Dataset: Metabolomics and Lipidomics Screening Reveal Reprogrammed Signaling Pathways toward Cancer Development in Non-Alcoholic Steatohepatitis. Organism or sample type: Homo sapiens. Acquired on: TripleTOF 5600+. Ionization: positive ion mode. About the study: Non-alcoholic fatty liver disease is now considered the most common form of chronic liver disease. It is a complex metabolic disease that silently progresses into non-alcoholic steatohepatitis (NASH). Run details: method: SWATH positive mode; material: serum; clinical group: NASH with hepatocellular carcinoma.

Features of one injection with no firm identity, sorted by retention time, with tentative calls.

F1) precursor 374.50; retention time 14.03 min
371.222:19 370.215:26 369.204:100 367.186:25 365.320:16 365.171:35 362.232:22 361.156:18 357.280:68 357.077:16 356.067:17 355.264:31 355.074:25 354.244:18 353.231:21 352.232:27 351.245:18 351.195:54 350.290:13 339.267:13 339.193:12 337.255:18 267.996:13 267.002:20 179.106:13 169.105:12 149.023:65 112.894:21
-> Reads as siloxane background ion. A better scan would help confirm this.

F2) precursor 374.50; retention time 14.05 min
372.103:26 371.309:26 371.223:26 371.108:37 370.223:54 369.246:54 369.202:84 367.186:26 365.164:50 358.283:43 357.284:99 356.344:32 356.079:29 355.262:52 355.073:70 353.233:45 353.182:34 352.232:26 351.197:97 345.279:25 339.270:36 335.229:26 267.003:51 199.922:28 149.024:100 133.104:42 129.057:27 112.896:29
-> Reads as siloxane background ion. A better scan would help confirm this.

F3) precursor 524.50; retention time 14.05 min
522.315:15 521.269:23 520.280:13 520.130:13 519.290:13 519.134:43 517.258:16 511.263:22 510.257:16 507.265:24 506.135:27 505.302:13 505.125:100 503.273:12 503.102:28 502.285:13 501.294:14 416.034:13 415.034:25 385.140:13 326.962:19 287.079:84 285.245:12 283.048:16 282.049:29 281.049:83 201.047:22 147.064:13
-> Reads as siloxane background ion. A better scan would help confirm this.

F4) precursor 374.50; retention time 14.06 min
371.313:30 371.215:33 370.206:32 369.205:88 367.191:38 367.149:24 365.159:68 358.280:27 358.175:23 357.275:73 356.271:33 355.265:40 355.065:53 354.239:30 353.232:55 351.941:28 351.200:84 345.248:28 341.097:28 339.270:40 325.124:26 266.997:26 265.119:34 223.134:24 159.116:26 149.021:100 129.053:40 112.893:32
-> Reads as siloxane background ion. A better scan would help confirm this.

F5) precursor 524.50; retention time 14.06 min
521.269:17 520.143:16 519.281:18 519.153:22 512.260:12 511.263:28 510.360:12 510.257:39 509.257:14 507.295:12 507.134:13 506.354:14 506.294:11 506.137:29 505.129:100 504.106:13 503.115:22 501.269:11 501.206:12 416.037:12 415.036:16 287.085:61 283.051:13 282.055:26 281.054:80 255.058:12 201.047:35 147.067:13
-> Reads as siloxane background ion. A better scan would help confirm this.

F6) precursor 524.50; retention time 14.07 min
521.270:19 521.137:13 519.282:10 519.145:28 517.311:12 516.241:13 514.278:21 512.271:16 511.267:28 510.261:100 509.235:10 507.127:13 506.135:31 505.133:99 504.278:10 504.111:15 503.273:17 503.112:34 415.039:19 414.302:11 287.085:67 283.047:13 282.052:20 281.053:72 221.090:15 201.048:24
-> Reads as siloxane background ion. A better scan would help confirm this.

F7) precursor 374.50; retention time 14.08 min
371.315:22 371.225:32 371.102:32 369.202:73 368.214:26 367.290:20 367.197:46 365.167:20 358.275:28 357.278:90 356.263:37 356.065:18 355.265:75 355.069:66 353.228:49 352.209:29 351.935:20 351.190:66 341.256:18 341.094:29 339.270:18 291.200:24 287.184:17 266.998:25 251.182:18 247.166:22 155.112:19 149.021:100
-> Reads as siloxane background ion. A better scan would help confirm this.

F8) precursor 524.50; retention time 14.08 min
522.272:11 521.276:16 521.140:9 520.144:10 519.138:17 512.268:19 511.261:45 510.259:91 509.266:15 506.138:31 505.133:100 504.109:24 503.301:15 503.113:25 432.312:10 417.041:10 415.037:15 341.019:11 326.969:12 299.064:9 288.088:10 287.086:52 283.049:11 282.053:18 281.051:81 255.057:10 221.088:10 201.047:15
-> Reads as siloxane background ion. A better scan would help confirm this.
